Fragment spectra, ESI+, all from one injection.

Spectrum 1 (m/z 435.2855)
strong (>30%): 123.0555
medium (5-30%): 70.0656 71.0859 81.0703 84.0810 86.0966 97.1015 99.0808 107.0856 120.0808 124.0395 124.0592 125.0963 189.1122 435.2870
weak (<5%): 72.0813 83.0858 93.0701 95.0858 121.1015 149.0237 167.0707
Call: Ion formula probably C24H39N2O5+. Another ion of the same compound would help confirm this. Confidence 0.72. RT 198 s.
Assigned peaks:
- 70.0656 = C4H8N+
- 71.0859 = C5H11+
- 72.0813 = C4H10N+
- 81.0703 = C6H9+
- 83.0858 = C6H11+
- 84.0810 = C5H10N+
- 86.0966 = C5H12N+
- 93.0701 = C7H9+
- 97.1015 = C7H13+
- 99.0808 = C6H11O+
- 107.0856 = C8H11+
- 121.1015 = C9H13+
- 123.0555 = C6H7N2O+
- 124.0395 = C6H6NO2+
- 125.0963 = C8H13O+
- 189.1122 = C9H17O4+
- 435.2870 = C24H39N2O5+ (precursor)

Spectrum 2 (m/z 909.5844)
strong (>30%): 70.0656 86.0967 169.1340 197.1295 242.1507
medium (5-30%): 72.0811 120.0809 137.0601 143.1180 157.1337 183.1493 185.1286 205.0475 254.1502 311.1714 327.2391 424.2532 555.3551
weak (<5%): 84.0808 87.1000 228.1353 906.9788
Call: Small ions: 86.0967 C5H12N+, 72.0811 C4H10N+, 70.0656 C4H8N+. Often a marker: 86.0967 (leucine or isoleucine immonium), 70.0656 (proline immonium); isomers are possible. RT 201 s.

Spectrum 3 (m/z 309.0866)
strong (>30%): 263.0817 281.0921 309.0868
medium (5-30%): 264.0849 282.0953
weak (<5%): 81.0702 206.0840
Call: [M+H]+ of C17H12N2O4, probably Flazin, O=C(O)c1cc2c([nH]c3ccccc32)c(-c2ccc(CO)o2)n1. Confidence 0.80. RT 196 s.
Candidates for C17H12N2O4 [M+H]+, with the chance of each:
- Flazin, O=C(O)c1cc2c([nH]c3ccccc32)c(-c2ccc(CO)o2)n1 0.80
- other 0.20
Assigned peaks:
- 263.0817 = C16H11N2O2+ (loss of CH2O2)
- 281.0921 = C16H13N2O3+ (loss of CO)
- 309.0868 = C17H13N2O4+ (precursor)

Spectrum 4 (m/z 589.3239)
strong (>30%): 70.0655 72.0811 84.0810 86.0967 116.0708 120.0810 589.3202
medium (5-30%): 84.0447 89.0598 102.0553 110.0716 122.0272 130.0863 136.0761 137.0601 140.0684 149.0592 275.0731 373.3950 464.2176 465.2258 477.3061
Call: Small ions: 136.0761 C8H10NO+, 116.0708 C5H10NO2+, 102.0553 C4H8NO2+, 89.0598 C4H9O2+, 86.0967 C5H12N+, 84.0810 C5H10N+, 84.0447 C4H6NO+, 72.0811 C4H10N+, 70.0655 C4H8N+. Often a marker: 86.0967 (leucine or isoleucine immonium), 84.0810 (lysine or pipecolate immonium), 70.0655 (proline immonium); isomers are possible. RT 204 s.

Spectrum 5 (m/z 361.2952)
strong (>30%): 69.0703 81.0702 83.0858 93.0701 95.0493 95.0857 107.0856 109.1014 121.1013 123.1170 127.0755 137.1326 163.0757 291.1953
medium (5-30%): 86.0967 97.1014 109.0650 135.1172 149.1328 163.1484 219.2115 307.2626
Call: Precursor loses 3 H2O to 307.2626. Small ions: 149.1328 C11H17+, 137.1326 C10H17+, 135.1172 C10H15+, 123.1170 C9H15+, 121.1013 C9H13+, 109.1014 C8H13+, 107.0856 C8H11+, 97.1014 C7H13+, 95.0857 C7H11+, 93.0701 C7H9+, 86.0967 C5H12N+, 83.0858 C6H11+, 81.0702 C6H9+, 69.0703 C5H9+. Often a marker: 86.0967 (leucine or isoleucine immonium); isomers are possible. RT 197 s.

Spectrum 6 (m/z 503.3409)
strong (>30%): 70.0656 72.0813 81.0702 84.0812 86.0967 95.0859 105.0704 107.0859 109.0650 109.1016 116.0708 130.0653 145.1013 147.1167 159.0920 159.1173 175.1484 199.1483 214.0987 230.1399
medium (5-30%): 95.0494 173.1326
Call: Small ions: 173.1326 C13H17+, 159.1173 C12H15+, 159.0920 C10H11N2+, 147.1167 C11H15+, 145.1013 C11H13+, 130.0653 C9H8N+, 116.0708 C5H10NO2+, 109.1016 C8H13+, 107.0859 C8H11+, 105.0704 C8H9+, 95.0859 C7H11+, 86.0967 C5H12N+, 84.0812 C5H10N+, 81.0702 C6H9+, 72.0813 C4H10N+, 70.0656 C4H8N+. Often a marker: 159.0920 (tryptophan immonium), 130.0653 (indole methylene), 86.0967 (leucine or isoleucine immonium); isomers are possible. RT 202 s.

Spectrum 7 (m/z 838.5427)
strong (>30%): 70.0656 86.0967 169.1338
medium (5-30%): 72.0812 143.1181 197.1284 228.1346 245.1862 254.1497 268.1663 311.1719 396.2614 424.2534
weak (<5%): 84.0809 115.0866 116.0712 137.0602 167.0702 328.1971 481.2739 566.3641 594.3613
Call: Small ions: 86.0967 C5H12N+, 72.0812 C4H10N+, 70.0656 C4H8N+. Often a marker: 86.0967 (leucine or isoleucine immonium), 70.0656 (proline immonium); isomers are possible. RT 203 s.

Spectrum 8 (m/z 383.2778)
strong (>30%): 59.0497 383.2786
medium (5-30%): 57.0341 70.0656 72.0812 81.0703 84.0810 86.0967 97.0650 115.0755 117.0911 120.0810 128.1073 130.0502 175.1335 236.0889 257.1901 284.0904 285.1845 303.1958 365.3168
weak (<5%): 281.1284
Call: Small ions: 130.0502 C5H8NO3+, 128.1073 C7H14NO+, 86.0967 C5H12N+, 84.0810 C5H10N+, 81.0703 C6H9+, 72.0812 C4H10N+, 70.0656 C4H8N+, 59.0497 C3H7O+, 57.0341 C3H5O+. Often a marker: 86.0967 (leucine or isoleucine immonium), 84.0810 (lysine or pipecolate immonium), 70.0656 (proline immonium); isomers are possible. RT 202 s.

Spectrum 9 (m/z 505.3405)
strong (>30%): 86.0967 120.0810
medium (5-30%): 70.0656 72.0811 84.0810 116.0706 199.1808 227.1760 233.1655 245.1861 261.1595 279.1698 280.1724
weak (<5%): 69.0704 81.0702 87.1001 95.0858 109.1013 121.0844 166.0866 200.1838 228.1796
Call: [M+H]+ of C27H44N4O5; a weak lead is CC(C)CC(N)C(=O)NC(CC(C)C)C(=O)NC(CC(C)C)C(=O)NC(Cc1ccccc1)C(=O)O or something close to it. Likely class: Polypeptides. Confidence 0.52. RT 195 s.
Candidates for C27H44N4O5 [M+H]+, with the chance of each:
- CC(C)CC(N)C(=O)NC(CC(C)C)C(=O)NC(CC(C)C)C(=O)NC(Cc1ccccc1)C(=O)O 0.15
- CCC(C)C(N)C(=O)NC(C(=O)NC(C(=O)NC(Cc1ccccc1)C(=O)O)C(C)CC)C(C)CC 0.06
- other 0.79
Assigned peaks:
- 70.0656 = C4H8N+
- 72.0811 = C4H10N+
- 81.0702 = C6H9+
- 84.0810 = C5H10N+
- 86.0967 = C5H12N+
- 95.0858 = C7H11+
- 116.0706 = C5H10NO2+
- 199.1808 = C11H23N2O+
- 227.1760 = C12H23N2O2+
- 233.1655 = C14H21N2O+
- 245.1861 = C12H25N2O3+
- 261.1595 = C15H21N2O2+
- 279.1698 = C15H23N2O3+

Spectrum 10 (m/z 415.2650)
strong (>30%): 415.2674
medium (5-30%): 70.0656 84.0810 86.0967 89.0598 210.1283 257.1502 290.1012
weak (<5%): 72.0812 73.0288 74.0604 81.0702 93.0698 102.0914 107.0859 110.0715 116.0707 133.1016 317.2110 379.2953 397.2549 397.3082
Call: Precursor loses H2O to 397.2549. Small ions: 133.1016 C10H13+, 116.0707 C5H10NO2+, 107.0859 C8H11+, 93.0698 C7H9+, 89.0598 C4H9O2+, 86.0967 C5H12N+, 84.0810 C5H10N+, 81.0702 C6H9+, 74.0604 C3H8NO+, 73.0288 C3H5O2+, 72.0812 C4H10N+, 70.0656 C4H8N+. Often a marker: 89.0598 (polyethylene glycol unit), 86.0967 (leucine or isoleucine immonium), 84.0810 (lysine or pipecolate immonium); isomers are possible. RT 202 s.

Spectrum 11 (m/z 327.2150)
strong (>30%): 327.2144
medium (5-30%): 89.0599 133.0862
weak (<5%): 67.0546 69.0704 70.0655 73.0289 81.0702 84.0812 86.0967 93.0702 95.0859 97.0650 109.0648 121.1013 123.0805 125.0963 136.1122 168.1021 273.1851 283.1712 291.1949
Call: Precursor loses 2 H2O to 291.1949. Small ions: 136.1122 C9H14N+, 133.0862 C6H13O3+, 121.1013 C9H13+, 95.0859 C7H11+, 93.0702 C7H9+, 89.0599 C4H9O2+, 86.0967 C5H12N+, 84.0812 C5H10N+, 81.0702 C6H9+, 73.0289 C3H5O2+, 70.0655 C4H8N+, 69.0704 C5H9+, 67.0546 C5H7+. Often a marker: 133.0862 (polyethylene glycol unit), 89.0599 (polyethylene glycol unit), 86.0967 (leucine or isoleucine immonium); isomers are possible. RT 195 s.

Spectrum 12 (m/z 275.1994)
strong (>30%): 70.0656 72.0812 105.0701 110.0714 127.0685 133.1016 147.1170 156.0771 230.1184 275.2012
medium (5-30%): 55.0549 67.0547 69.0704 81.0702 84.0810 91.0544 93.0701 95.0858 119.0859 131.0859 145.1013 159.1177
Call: Small ions: 159.1177 C12H15+, 147.1170 C11H15+, 145.1013 C11H13+, 133.1016 C10H13+, 131.0859 C10H11+, 119.0859 C9H11+, 105.0701 C8H9+, 95.0858 C7H11+, 93.0701 C7H9+, 91.0544 C7H7+, 84.0810 C5H10N+, 81.0702 C6H9+, 72.0812 C4H10N+, 70.0656 C4H8N+, 69.0704 C5H9+, 67.0547 C5H7+, 55.0549 C4H7+. Often a marker: 91.0544 (benzyl or tropylium), 84.0810 (lysine or pipecolate immonium), 70.0656 (proline immonium); isomers are possible. RT 201 s.

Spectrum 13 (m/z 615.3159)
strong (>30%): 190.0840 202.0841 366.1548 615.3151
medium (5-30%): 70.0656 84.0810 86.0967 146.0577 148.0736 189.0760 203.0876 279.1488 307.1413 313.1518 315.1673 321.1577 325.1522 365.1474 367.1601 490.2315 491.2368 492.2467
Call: [M+Na]+ of C33H44N4O6; best candidate, uncertain: Urobilinogen, CCC1=C(C)C(Cc2[nH]c(Cc3[nH]c(CC4NC(=O)C(C)=C4CC)c(C)c3CCC(=O)O)c(CCC(=O)O)c2C)NC1=O. Likely class: Tetrapyrroles and derivatives. Confidence 0.63. RT 196 s.
Candidates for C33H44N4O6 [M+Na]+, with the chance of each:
- Urobilinogen, CCC1=C(C)C(Cc2[nH]c(Cc3[nH]c(CC4NC(=O)C(C)=C4CC)c(C)c3CCC(=O)O)c(CCC(=O)O)c2C)NC1=O 0.63
- CCC1=C(C)C(Cc2[nH]c(Cc3[nH]c(CC4NC(=O)C(CC)=C4C)c(C)c3CCC(=O)O)c(CCC(=O)O)c2C)NC1=O 0.04
- other 0.33
Assigned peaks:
- 70.0656 = C4H8N+
- 84.0810 = C5H10N+
- 86.0967 = C5H12N+
- 146.0577 = C7H9NNaO+
- 148.0736 = C7H11NNaO+
- 190.0840 = C9H13NNaO2+
- 202.0841 = C10H13NNaO2+
- 491.2368 = C26H34N3NaO5+•
- 492.2467 = C26H35N3NaO5+
- 615.3151 = C33H44N4NaO6+ (precursor)

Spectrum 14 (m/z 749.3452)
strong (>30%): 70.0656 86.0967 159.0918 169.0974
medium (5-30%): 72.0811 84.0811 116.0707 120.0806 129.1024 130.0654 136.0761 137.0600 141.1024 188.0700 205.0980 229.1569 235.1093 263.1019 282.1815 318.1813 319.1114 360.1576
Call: [M+H]+ of C37H48N8O7S; a weak lead is CSCCC(NC(=O)C(Cc1c[nH]c2ccccc12)NC(=O)C(Cc1c[nH]c2ccccc12)NC(=O)C(C)NC(=O)C(NC(=O)CN)C(C)C)C(=O)O or something close to it. Likely class: Polypeptides. This scan alone may not settle the call. Confidence 0.51. RT 200 s.
Candidates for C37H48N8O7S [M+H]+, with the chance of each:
- CSCCC(NC(=O)C(Cc1c[nH]c2ccccc12)NC(=O)C(Cc1c[nH]c2ccccc12)NC(=O)C(C)NC(=O)C(NC(=O)CN)C(C)C)C(=O)O 0.20
- other 0.80
Assigned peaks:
- 70.0656 = C4H8N+
- 72.0811 = C4H10N+
- 84.0811 = C5H10N+
- 86.0967 = C5H12N+
- 116.0707 = C5H10NO2+
- 129.1024 = C6H13N2O+
- 130.0654 = C9H8N+
- 136.0761 = C8H10NO+
- 141.1024 = C7H13N2O+
- 159.0918 = C10H11N2+
- 188.0700 = C11H10NO2+
- 263.1019 = C13H15N2O4+
- 282.1815 = C14H24N3O3+
- 318.1813 = C17H24N3O3+

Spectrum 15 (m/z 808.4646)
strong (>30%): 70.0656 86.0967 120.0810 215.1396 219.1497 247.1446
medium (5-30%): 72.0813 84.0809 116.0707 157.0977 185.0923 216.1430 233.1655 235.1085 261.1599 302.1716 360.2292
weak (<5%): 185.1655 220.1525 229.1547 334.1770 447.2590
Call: Ion formula probably C42H62N7O9+. Confidence 0.59. RT 199 s.
Assigned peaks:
- 70.0656 = C4H8N+
- 72.0813 = C4H10N+
- 84.0809 = C5H10N+
- 86.0967 = C5H12N+
- 116.0707 = C5H10NO2+
- 157.0977 = C7H13N2O2+
- 185.0923 = C8H13N2O3+
- 185.1655 = C10H21N2O+
- 215.1396 = C10H19N2O3+
- 219.1497 = C13H19N2O+
- 233.1655 = C14H21N2O+
- 235.1085 = C12H15N2O3+
- 247.1446 = C14H19N2O2+
- 261.1599 = C15H21N2O2+
- 360.2292 = C20H30N3O3+

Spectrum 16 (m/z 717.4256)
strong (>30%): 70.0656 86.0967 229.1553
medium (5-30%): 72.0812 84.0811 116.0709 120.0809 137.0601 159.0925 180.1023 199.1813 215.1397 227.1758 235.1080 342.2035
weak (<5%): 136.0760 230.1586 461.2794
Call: Small ions: 116.0709 C5H10NO2+, 86.0967 C5H12N+, 84.0811 C5H10N+, 72.0812 C4H10N+, 70.0656 C4H8N+. Often a marker: 86.0967 (leucine or isoleucine immonium), 70.0656 (proline immonium); isomers are possible. RT 199 s.

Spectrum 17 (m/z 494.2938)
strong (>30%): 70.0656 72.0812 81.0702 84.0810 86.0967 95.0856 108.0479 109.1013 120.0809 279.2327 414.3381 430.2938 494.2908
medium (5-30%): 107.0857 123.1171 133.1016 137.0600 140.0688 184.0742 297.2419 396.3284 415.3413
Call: C27H44NO5S+; most likely C27H43NO5S as [M+H]+. No structure assigned. This scan alone may not settle the call. Confidence 0.75. RT 204 s.
Assigned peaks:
- 70.0656 = C4H8N+
- 72.0812 = C4H10N+
- 81.0702 = C6H9+
- 84.0810 = C5H10N+
- 86.0967 = C5H12N+
- 95.0856 = C7H11+
- 107.0857 = C8H11+
- 108.0479 = C3H10NOS+
- 109.1013 = C8H13+
- 123.1171 = C9H15+
- 133.1016 = C10H13+
- 137.0600 = C8H9O2+
- 184.0742 = C9H12O4+•
- 279.2327 = C18H31O2+
- 297.2419 = C18H33O3+
- 396.3284 = C27H42NO+ (loss of H2O4S)
- 414.3381 = C27H44NO2+ (loss of SO3)
- 430.2938 = C26H40NO4+ (loss of CH4OS)
- 494.2908 = C27H44NO5S+ (precursor)

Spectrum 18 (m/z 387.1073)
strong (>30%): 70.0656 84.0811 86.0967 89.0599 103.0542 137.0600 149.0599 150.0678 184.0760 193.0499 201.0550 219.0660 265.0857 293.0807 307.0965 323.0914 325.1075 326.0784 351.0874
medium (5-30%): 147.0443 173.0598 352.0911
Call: Precursor loses 2 H2O to 351.0874, CH2O2 + H2O to 323.0914. Small ions: 103.0542 C8H7+, 89.0599 C4H9O2+, 86.0967 C5H12N+, 84.0811 C5H10N+, 70.0656 C4H8N+. Often a marker: 89.0599 (polyethylene glycol unit), 84.0811 (lysine or pipecolate immonium), 70.0656 (proline immonium); isomers are possible. RT 198 s.

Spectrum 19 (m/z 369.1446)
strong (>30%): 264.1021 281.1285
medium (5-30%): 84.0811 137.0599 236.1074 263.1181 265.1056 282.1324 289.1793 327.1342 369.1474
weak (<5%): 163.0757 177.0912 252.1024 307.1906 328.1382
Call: C20H21N2O5+; most likely C20H20N2O5 as [M+H]+. No structure assigned. Confidence 0.74. RT 199 s.
Candidates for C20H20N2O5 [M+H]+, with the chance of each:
- CC(=O)NC(CCCCN1C(=O)c2cccc3cccc(c23)C1=O)C(=O)O (in silico) 0.15
- other 0.85
Assigned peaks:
- 84.0811 = C5H10N+
- 137.0599 = C8H9O2+
- 163.0757 = C10H11O2+
- 236.1074 = C16H14NO+
- 252.1024 = C16H14NO2+
- 263.1181 = C17H15N2O+
- 264.1021 = C17H14NO2+
- 281.1285 = C17H17N2O2+ (loss of C3H4O3)
- 327.1342 = C18H19N2O4+ (loss of C2H2O)
- 369.1474 = C20H21N2O5+ (precursor)

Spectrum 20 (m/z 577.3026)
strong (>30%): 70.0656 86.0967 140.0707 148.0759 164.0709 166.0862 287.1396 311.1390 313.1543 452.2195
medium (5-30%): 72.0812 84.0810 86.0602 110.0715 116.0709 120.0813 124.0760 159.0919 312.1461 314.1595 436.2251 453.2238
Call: Ion formula probably C32H41N4O6+. Confidence 0.56. RT 199 s.
Assigned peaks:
- 70.0656 = C4H8N+
- 72.0812 = C4H10N+
- 84.0810 = C5H10N+
- 86.0602 = C4H8NO+
- 86.0967 = C5H12N+
- 110.0715 = C5H8N3+
- 116.0709 = C5H10NO2+
- 124.0760 = C7H10NO+
- 140.0707 = C7H10NO2+
- 148.0759 = C9H10NO+
- 159.0919 = C10H11N2+
- 164.0709 = C9H10NO2+
- 166.0862 = C9H12NO2+
- 287.1396 = C16H19N2O3+
- 311.1390 = C18H19N2O3+
- 312.1461 = C15H22NO6+
- 313.1543 = C18H21N2O3+
- 452.2195 = C25H30N3O5+

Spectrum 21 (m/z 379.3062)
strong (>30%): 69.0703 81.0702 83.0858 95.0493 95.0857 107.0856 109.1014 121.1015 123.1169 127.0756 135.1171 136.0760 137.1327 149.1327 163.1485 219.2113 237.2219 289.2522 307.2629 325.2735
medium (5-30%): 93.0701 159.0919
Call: Precursor loses 3 H2O to 325.2735. Small ions: 163.1485 C12H19+, 159.0919 C10H11N2+, 149.1327 C11H17+, 137.1327 C10H17+, 135.1171 C10H15+, 123.1169 C9H15+, 121.1015 C9H13+, 109.1014 C8H13+, 107.0856 C8H11+, 95.0857 C7H11+, 93.0701 C7H9+, 83.0858 C6H11+, 81.0702 C6H9+, 69.0703 C5H9+. Often a marker: 159.0919 (tryptophan immonium); isomers are possible. RT 197 s.

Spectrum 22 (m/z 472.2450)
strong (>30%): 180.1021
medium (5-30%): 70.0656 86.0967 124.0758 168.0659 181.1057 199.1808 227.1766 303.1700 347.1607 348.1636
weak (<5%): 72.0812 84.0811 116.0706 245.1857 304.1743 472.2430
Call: Ion formula probably C25H34N3O6+. The call may need more than this one scan. Confidence 0.66. RT 195 s.
Candidates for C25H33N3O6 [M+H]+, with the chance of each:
- O=C(C=Cc1ccc(O)c(O)c1)NCCCCNCCCNC(=O)CCc1ccc(O)c(O)c1 0.12
- NCCCCN(CCCNC(=O)CCc1ccc(O)c(O)c1)C(=O)C=Cc1ccc(O)c(O)c1 (in silico) 0.03
- other 0.85
Assigned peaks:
- 70.0656 = C4H8N+
- 84.0811 = C5H10N+
- 86.0967 = C5H12N+
- 116.0706 = C5H10NO2+
- 124.0758 = C7H10NO+
- 168.0659 = C8H10NO3+
- 180.1021 = C10H14NO2+
- 199.1808 = C11H23N2O+
- 227.1766 = C12H23N2O2+
- 303.1700 = C17H23N2O3+
- 347.1607 = C18H23N2O5+
- 472.2430 = C25H34N3O6+ (precursor)

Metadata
Species: Mus musculus
Acquired on: QExactive
Material: feces
Time: 1 week
Strain: DBA/2J
Title: Mouse Paroxetine administration
Tags: fecal metabolome, paroxetine, mouse
MassIVE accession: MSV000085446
